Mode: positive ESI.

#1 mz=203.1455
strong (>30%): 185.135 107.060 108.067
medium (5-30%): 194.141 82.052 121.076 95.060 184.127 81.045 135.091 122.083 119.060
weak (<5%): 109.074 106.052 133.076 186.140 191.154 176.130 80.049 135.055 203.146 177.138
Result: Neutral losses: H2O to 185.135. No confident formula. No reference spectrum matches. RT = 294 s

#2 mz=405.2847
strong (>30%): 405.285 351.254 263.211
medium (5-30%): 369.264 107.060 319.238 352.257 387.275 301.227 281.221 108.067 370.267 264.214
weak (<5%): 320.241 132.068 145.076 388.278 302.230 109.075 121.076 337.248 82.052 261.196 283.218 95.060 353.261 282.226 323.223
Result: Neutral losses: H2O to 387.275, 2 H2O to 369.264, 3 H2O to 351.254. Fragments with one fitting formula: 107.060 C6H7N2+. Candidate ion formulas, none certain: C22H37N4O3+ 0.22. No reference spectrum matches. RT = 296 s

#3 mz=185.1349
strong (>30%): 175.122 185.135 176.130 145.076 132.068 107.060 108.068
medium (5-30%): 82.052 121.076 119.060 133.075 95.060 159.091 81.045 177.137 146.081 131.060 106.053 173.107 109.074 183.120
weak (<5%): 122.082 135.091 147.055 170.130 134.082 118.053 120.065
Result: No confident formula. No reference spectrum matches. RT = 300 s

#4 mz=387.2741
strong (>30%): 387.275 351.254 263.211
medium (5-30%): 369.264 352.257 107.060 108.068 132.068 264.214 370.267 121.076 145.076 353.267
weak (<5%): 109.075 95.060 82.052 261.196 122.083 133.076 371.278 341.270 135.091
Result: Tentative composition C22H35N4O2+. RT = 302 s.
Peak assignments: m/z 95.060 C5H7N2+; m/z 107.060 C6H7N2+; m/z 109.075 C6H9N2+; m/z 263.211 C16H27N2O+; m/z 351.254 C22H31N4+ (2 H2O lost); m/z 369.264 C22H33N4O+ (H2O lost); m/z 387.275 precursor

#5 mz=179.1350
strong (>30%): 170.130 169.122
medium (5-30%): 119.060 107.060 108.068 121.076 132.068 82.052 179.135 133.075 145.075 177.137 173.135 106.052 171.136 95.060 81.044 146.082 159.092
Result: No confident formula. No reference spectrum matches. RT = 301 s

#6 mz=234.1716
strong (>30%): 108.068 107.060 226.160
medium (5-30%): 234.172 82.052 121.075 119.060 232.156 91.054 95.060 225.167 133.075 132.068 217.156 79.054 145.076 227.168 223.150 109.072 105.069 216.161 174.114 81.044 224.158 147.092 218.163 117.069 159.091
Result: Fragments with one fitting formula: 119.060 C7H7N2+, 107.060 C6H7N2+. No confident formula. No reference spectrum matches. RT = 293 s

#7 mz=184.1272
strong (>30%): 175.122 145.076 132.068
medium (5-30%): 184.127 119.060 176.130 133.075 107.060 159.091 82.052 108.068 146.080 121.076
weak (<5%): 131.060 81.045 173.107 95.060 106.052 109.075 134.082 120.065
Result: No confident formula. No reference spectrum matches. RT = 295 s

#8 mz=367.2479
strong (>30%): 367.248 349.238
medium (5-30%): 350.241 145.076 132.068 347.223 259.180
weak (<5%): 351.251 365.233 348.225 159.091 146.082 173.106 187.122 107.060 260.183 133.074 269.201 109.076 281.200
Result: Neutral losses: H2O to 349.238. Candidate ion formulas, none certain: C22H31N4O+ 0.41. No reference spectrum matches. RT = 292 s

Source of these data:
Source: Spongionella (sponge)
Study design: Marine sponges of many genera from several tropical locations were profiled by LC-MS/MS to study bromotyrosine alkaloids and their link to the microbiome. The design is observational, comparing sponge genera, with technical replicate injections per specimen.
Sample metadata: setting: Solomon Islands; method: C18 reversed phase, positive ESI, Bruker ImpactII Qq-TOF; material: frozen sponge tissue; extract: dichloromethane-methanol (1:1)
Project: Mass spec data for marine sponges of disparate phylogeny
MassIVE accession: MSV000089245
